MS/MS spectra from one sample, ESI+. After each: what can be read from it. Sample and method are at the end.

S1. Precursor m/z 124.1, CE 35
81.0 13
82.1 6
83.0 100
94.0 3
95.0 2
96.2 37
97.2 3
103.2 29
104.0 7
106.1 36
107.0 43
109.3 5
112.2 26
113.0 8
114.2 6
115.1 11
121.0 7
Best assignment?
Tentative composition C6H10N3+. This spectrum alone may not be enough to confirm it. RT = 32.1 min

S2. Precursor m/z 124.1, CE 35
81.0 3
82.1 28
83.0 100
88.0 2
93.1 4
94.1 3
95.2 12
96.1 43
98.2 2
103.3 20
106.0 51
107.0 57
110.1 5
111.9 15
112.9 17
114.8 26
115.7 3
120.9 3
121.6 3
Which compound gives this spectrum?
Tentative composition C6H10N3+. This spectrum alone may not be enough to confirm it. RT = 32.2 min

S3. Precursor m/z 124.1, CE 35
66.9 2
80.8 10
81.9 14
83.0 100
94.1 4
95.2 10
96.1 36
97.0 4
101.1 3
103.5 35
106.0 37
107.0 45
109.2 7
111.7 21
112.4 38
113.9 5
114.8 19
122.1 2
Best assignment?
Tentative composition C6H10N3+. This spectrum alone may not be enough to confirm it. RT = 32.2 min

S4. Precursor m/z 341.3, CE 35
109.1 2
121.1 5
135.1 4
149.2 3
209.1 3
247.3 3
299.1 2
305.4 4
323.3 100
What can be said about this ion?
Tentative composition C23H33O2+. This spectrum alone may not be enough to confirm it. RT = 32.1 min

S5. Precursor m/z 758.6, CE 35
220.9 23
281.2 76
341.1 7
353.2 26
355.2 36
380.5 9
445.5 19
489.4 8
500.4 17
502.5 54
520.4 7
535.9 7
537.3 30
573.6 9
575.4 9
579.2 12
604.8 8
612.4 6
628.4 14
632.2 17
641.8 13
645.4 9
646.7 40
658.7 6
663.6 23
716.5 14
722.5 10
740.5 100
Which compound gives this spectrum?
Tentative composition C42H81NO8P+. This spectrum alone may not be enough to confirm it. RT = 32.3 min

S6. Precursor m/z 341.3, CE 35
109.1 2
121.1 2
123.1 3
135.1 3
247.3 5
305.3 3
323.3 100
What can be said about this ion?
Tentative composition C23H33O2+. This spectrum alone may not be enough to confirm it. RT = 32.5 min

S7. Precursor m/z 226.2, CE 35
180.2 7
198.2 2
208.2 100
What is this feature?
Tentative composition C13H24NO2+. This spectrum alone may not be enough to confirm it. RT = 32.3 min

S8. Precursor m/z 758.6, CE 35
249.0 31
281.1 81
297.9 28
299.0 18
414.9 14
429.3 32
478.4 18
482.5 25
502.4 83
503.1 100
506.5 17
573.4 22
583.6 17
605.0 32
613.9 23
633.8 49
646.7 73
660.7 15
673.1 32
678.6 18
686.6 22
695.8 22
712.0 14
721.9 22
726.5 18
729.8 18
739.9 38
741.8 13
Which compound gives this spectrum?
Tentative composition C42H81NO8P+. This spectrum alone may not be enough to confirm it. RT = 32.2 min

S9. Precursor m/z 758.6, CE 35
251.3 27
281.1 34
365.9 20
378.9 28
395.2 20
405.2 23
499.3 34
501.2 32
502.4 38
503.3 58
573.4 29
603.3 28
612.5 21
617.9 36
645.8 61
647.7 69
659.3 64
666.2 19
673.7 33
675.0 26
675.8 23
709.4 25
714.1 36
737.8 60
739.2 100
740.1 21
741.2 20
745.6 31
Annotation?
Tentative composition C42H81NO8P+. This spectrum alone may not be enough to confirm it. RT = 32.5 min

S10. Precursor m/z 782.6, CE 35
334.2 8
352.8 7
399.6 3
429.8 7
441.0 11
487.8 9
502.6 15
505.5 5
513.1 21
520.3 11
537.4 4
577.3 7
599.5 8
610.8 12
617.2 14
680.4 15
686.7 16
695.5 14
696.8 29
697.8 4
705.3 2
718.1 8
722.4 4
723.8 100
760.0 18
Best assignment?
Tentative composition C44H81NO8P+. This spectrum alone may not be enough to confirm it. RT = 32.3 min

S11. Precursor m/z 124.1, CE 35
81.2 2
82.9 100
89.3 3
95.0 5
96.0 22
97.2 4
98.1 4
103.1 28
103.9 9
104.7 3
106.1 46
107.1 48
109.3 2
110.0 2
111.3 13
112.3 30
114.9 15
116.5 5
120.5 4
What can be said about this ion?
Tentative composition C6H10N3+. This spectrum alone may not be enough to confirm it. RT = 32.5 min

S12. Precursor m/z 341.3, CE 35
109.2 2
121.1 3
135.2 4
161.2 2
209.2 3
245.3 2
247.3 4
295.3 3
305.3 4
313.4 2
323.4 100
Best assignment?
Tentative composition C23H33O2+. This spectrum alone may not be enough to confirm it. RT = 32.1 min

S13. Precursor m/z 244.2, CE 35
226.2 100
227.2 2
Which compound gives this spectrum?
Tentative composition C13H26NO3+. This spectrum alone may not be enough to confirm it. RT = 32.4 min

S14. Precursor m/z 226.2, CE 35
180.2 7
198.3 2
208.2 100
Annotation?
Tentative composition C13H24NO2+. This spectrum alone may not be enough to confirm it. RT = 32.4 min

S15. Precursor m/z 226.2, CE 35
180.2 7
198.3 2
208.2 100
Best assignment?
Tentative composition C13H24NO2+. This spectrum alone may not be enough to confirm it. RT = 32.3 min

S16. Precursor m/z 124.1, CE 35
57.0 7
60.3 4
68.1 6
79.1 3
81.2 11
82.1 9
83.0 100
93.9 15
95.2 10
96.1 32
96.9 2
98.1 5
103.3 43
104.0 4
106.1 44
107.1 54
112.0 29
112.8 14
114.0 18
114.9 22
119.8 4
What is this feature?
Tentative composition C6H10N3+. This spectrum alone may not be enough to confirm it. RT = 32.5 min

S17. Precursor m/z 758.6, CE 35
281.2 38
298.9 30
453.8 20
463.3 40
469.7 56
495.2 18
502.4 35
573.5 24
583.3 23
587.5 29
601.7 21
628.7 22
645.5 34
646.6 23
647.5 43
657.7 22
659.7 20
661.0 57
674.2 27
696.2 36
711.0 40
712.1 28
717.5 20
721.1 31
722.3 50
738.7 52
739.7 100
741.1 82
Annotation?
Tentative composition C42H81NO8P+. This spectrum alone may not be enough to confirm it. RT = 32.6 min

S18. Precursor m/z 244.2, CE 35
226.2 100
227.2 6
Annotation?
Tentative composition C13H26NO3+. This spectrum alone may not be enough to confirm it. RT = 32.2 min

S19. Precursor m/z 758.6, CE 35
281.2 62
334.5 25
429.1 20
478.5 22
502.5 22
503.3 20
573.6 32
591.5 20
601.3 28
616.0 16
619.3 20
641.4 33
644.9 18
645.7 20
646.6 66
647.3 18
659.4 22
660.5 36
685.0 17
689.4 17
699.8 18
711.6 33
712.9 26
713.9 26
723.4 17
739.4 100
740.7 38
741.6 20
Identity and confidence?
Tentative composition C42H81NO8P+. This spectrum alone may not be enough to confirm it. RT = 32.2 min

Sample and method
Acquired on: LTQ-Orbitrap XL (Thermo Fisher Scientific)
Run details: a blank or control run
Study: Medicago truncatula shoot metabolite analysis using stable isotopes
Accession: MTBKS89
